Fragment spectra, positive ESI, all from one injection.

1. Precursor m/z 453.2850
119.0844 [65] C9H11+
121.0986 [83]
135.1160 [85] C10H15+
137.0960 [62] C9H13O+
139.0730 [60]
147.0781 [86]
163.1084 [112]
221.1899 [1000] C15H25O+
222.1906 [140]
229.0726 [65]
237.1075 [105]
259.1700 [67] C17H23O2+ (loss of C8H18O5)
278.1785 [62]
279.1950 [97] C17H27O3+ (loss of C8H14O4)
319.2243 [163]
331.1864 [69]
435.2672 [75]
453.2807 [147] C25H41O7+ (precursor)
Assignment: Tentative composition C25H41O7+. It comes off at 3.8 min.

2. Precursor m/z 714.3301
140.1074 [11] C8H14NO+
164.1049 [24] C8H15NNaO+
168.1008 [17]
182.0795 [28] C7H13NNaO3+
189.1034 [10] C11H13N2O+
208.0939 [9]
246.1599 [9] C14H20N3O+
282.1306 [11]
323.1700 [8]
470.2387 [7]
482.2608 [38]
483.2636 [11]
555.2392 [119]
556.2435 [28]
557.2446 [13]
573.2514 [14]
629.3333 [13]
714.3311 [1000] C37H49N5NaO6S+ (precursor)
Assignment: C37H49N5NaO6S+; most likely C37H49N5O6S as [M+Na]+. No structure assigned. It comes off at 4.1 min.

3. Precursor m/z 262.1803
105.0340 [58] C7H5O+ (loss of C9H19NO)
119.0848 [116] C9H11+ (loss of C7H13NO2)
125.0455 [81]
142.0870 [328] C7H12NO2+ (loss of C9H12)
143.0863 [59] C11H11+ (loss of C5H13NO2)
145.1033 [62]
147.0794 [59] C10H11O+ (loss of C6H13NO)
161.0946 [99]
163.1107 [105] C11H15O+ (loss of C5H9NO)
168.0367 [90]
181.1087 [367] C10H15NO2+•
182.1161 [57]
183.0784 [125]
183.1200 [52]
184.0858 [90]
186.1819 [50]
189.0898 [191] C12H13O2+ (loss of C4H11N)
262.1801 [1000] C16H24NO2+ (precursor)
Assignment: C16H24NO2+; most likely C16H23NO2 as [M+H]+. No structure assigned. It comes off at 3.9 min.

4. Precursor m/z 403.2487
105.0704 [51] C8H9+
107.0862 [31] C8H11+
109.0648 [24] C7H9O+
153.0552 [43] C8H9O3+
155.0710 [27] C8H11O3+
167.0708 [25] C9H11O3+
167.1058 [43] C10H15O2+
168.0776 [76] C9H12O3+•
169.0870 [28]
179.0710 [24] C10H11O3+
181.0860 [74] C10H13O3+
195.1014 [31] C11H15O3+
221.1181 [27] C13H17O3+ (loss of C11H18O2)
224.1043 [29] C12H16O4+•
225.1120 [25] C12H17O4+ (loss of C12H18O)
371.2216 [184] C23H31O4+ (loss of CH4O)
372.2241 [55]
403.2480 [1000] C24H35O5+ (precursor)
Assignment: C24H35O5+; most likely C24H34O5 as [M+H]+. No structure assigned. It comes off at 3.9 min.

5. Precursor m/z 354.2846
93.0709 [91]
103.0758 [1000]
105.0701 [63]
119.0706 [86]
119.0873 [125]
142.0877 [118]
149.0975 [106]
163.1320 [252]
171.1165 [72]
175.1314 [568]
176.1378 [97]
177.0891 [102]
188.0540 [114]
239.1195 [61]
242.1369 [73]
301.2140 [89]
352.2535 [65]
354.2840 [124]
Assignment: Fragments with one fitting formula: 163.1320 C8H19O3+, 119.0706 C5H11O3+, 105.0701 C8H9+, 103.0758 C5H11O2+, 93.0709 C7H9+. It comes off at 4.1 min.

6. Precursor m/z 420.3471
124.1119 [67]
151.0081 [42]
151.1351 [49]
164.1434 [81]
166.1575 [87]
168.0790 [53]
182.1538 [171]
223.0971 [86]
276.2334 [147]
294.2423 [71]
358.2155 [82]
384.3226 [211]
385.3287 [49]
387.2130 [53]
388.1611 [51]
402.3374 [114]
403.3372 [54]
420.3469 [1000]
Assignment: Tentative composition C26H46NO3+. A better scan would help confirm this. It comes off at 4.1 min.

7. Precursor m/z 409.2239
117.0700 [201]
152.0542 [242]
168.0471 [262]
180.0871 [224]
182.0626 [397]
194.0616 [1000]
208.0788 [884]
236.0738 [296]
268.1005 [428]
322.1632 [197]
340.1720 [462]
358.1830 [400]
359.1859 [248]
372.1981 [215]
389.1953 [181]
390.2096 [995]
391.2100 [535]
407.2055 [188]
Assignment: Fragments with one fitting formula: 117.0700 C9H9+. It comes off at 3.9 min.

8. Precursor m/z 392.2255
97.0098 [74] C5H5S+
105.0697 [92] C8H9+
107.0487 [102] C7H7O+
137.0418 [150] C8H9S+
138.0358 [88]
140.0528 [77] C7H10NS+
153.0598 [79] C8H11NS+•
161.0960 [170] C11H13O+
166.0683 [223] C9H12NS+
178.0680 [116] C10H12NS+
181.0866 [100] C10H13O3+
342.1886 [161] C21H28NOS+ (loss of CH6O2)
343.2268 [240] C22H31O3+ (loss of H3NS)
374.2140 [369] C22H32NO2S+ (loss of H2O)
375.2178 [75]
375.2529 [81]
376.2575 [147]
392.2247 [1000] C22H34NO3S+ (precursor)
Assignment: Tentative composition C22H34NO3S+. It comes off at 3.7 min.

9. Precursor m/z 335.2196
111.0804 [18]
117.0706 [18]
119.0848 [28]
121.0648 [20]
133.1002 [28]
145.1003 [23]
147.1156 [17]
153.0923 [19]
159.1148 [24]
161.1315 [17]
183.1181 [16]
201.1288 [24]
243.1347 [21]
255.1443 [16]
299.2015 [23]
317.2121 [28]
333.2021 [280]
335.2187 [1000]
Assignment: C18H32NaO4+; most likely C18H32O4 as [M+Na]+. No structure assigned. It comes off at 4.0 min.

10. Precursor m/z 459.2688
100.1123 [135] C6H14N+
140.0526 [28] C7H10NS+
146.1172 [123] C7H16NO2+
152.0526 [126] C8H10NS+
153.0607 [33] C8H11NS+•
166.0684 [32] C9H12NS+
178.0694 [24] C10H12NS+
204.0836 [30] C12H14NS+
206.0994 [41] C12H16NS+
232.1154 [28] C14H18NS+
234.1299 [31] C14H20NS+
272.1456 [22] C17H22NS+ (loss of C9H17NO3)
314.1571 [95] C19H24NOS+ (loss of C7H15NO2)
332.1679 [197] C19H26NO2S+ (loss of C7H13NO)
333.1704 [44]
378.2085 [23] C21H32NO3S+ (loss of C5H7N)
441.2562 [74] C26H37N2O2S+ (loss of H2O)
459.2682 [1000] C26H39N2O3S+ (precursor)
Assignment: Tentative composition C26H39N2O3S+. It comes off at 4.0 min.

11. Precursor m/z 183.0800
105.0334 [1000] C7H5O+ (loss of C6H6)
106.0369 [100]
152.0614 [28]
153.0722 [26]
181.0646 [51]
183.0802 [668] C13H11O+ (precursor)
Assignment: [M+H]+ of C13H10O; best candidate, uncertain: Benzophenone, O=C(c1ccccc1)c1ccccc1. Class: Benzene and substituted derivatives. A better scan would help confirm this. It comes off at 3.8 min.
Possible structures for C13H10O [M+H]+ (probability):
  Benzophenone, O=C(c1ccccc1)c1ccccc1, p=66%
  1-phenylhepta-3,5-diyn-1-one, CC#CC#CCC(=O)c1ccccc1, p=6%
  2-cyclopenta-2,4-dien-1-ylidene-1-phenylethanone, O=C(C=C1C=CC=C1)c1ccccc1, p=3%
  C=C1C=CC=C1C(=O)c1ccccc1 (in silico), p=3%
  none of these, p=22%

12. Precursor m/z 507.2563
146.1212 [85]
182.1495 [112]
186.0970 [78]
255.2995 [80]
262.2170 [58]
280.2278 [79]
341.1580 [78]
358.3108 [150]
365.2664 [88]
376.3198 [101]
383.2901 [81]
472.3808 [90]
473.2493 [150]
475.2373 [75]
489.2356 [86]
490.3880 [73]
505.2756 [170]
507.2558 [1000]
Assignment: Tentative composition C25H40NaO9+. Another ion of the same compound would help confirm this. It comes off at 4.1 min.

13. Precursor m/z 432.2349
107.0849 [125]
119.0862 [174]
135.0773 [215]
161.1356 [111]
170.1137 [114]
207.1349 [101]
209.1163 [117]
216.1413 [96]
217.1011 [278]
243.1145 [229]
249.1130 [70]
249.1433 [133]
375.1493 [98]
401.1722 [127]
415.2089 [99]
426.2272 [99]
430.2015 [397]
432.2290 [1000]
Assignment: Losses from the precursor: NH3 to 415.2089. Fragments with one fitting formula: 119.0862 C9H11+, 107.0849 C8H11+. It comes off at 4.0 min.

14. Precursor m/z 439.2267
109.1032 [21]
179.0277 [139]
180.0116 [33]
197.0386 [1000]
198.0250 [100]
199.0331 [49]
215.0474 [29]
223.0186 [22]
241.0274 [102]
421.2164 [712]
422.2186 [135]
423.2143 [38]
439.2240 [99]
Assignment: Formula candidates: C22H35N2O5S+, score 0.35. Losses from the precursor: H2O to 421.2164. It comes off at 3.7 min.

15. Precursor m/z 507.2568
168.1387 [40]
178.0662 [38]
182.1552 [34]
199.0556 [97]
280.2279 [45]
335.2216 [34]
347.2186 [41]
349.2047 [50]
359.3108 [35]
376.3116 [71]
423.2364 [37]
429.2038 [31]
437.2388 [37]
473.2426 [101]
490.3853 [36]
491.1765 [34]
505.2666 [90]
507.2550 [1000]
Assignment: Tentative composition C25H40NaO9+. Another ion of the same compound would help confirm this. It comes off at 4.1 min.

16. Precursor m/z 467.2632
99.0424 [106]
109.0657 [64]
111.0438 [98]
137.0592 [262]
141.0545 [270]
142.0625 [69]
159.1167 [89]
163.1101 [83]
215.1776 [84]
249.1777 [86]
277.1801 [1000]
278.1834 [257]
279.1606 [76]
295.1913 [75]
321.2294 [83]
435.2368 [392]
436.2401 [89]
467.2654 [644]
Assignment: Losses from the precursor: CH4O to 435.2368. Fragments with one fitting formula: 159.1167 C12H15+, 109.0657 C7H9O+. It comes off at 4.1 min.

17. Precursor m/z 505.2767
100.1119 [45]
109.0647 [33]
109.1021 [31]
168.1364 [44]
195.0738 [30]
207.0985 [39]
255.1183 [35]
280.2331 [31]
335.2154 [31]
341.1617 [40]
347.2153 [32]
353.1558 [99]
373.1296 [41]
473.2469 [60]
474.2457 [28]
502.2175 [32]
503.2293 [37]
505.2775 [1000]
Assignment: Fragments with one fitting formula: 109.1021 C8H13+, 100.1119 C6H14N+. It comes off at 4.0 min.

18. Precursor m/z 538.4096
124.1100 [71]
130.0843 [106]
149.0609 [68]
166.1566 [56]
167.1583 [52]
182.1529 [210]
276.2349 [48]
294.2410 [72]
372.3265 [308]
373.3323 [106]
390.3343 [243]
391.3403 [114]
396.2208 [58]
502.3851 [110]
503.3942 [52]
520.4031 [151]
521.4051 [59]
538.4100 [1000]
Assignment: Losses from the precursor: 2 H2O to 502.3851. It comes off at 4.1 min.

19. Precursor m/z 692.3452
114.0916 [158] C6H12NO+
142.0867 [412] C7H12NO2+
143.0903 [36]
168.1021 [38]
216.1020 [120] C13H14NO2+
242.1387 [368]
243.1421 [52]
327.1918 [1000] C16H27N2O5+
328.1944 [154]
329.1956 [21]
357.2028 [93]
358.2069 [26]
488.2754 [610]
489.2782 [149]
490.2833 [46]
692.3470 [53] C37H50N5O6S+ (precursor)
Assignment: C37H50N5O6S+; most likely C37H49N5O6S as [M+H]+. No structure assigned. Another ion of the same compound would help confirm this. It comes off at 4.0 min.

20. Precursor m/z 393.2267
105.0700 [68] C8H9+
119.0854 [62] C9H11+
139.0760 [61] C8H11O2+
145.0991 [60]
147.1147 [145]
155.0713 [64] C8H11O3+
161.1326 [63] C12H17+
166.0665 [61]
168.0775 [87]
169.0840 [86]
193.1211 [97] C12H17O2+
223.1278 [63]
255.1717 [83]
315.1937 [361] C20H27O3+ (loss of C2H6O3)
316.1983 [79]
347.2215 [1000] C21H31O4+ (loss of CH2O2)
348.2243 [197]
391.1778 [70]
Assignment: C22H33O6+; most likely C22H32O6 as [M+H]+. No structure assigned. It comes off at 4.2 min.

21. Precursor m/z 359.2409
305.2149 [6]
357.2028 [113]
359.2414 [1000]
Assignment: Tentative composition C17H36NaO6+. Another ion of the same compound would help confirm this. It comes off at 4.1 min.

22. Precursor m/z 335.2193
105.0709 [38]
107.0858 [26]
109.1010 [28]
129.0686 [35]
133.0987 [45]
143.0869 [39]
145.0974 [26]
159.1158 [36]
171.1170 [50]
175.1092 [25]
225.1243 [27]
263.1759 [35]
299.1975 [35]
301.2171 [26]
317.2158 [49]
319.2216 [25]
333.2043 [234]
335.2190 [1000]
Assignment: Tentative composition C18H32NaO4+. It comes off at 4.0 min.

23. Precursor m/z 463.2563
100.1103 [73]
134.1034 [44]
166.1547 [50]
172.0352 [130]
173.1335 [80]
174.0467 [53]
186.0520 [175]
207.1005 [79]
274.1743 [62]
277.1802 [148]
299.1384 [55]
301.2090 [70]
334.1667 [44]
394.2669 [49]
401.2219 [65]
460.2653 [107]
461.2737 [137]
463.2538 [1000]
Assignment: Tentative composition C26H36N2NaO4+. A better scan would help confirm this. It comes off at 4.1 min.

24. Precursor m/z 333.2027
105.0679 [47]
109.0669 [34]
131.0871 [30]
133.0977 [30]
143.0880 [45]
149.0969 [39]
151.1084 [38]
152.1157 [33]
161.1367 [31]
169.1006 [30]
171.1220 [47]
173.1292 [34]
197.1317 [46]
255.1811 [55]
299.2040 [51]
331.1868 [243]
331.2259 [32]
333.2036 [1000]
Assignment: Tentative composition C18H30NaO4+. A better scan would help confirm this. It comes off at 3.8 min.

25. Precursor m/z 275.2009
95.0850 [88] C7H11+ (loss of C11H16O2)
105.0694 [283] C8H9+ (loss of C10H18O2)
117.0699 [110] C9H9+ (loss of C9H18O2)
119.0863 [154] C9H11+ (loss of C9H16O2)
121.1019 [104] C9H13+ (loss of C9H14O2)
131.0865 [121] C10H11+ (loss of C8H16O2)
133.1012 [195] C10H13+ (loss of C8H14O2)
143.0858 [87] C11H11+ (loss of C7H16O2)
145.1004 [92] C11H13+ (loss of C7H14O2)
147.1172 [131] C11H15+ (loss of C7H12O2)
157.1010 [105] C12H13+ (loss of C6H14O2)
159.1179 [90]
161.1309 [132]
173.1321 [150] C13H17+ (loss of C5H10O2)
187.1090 [82]
219.1351 [87]
257.1887 [166] C18H25O+ (loss of H2O)
275.2006 [1000] C18H27O2+ (precursor)
Assignment: Composition C18H27O2+; not identified further. A better scan would help confirm this. It comes off at 3.9 min.

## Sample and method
Organism or sample type: Cyanobacteria
Acquired on: maXis
Study: Cyanobacteria Plate 32 33 34
Keywords: cyanobacterial extracts
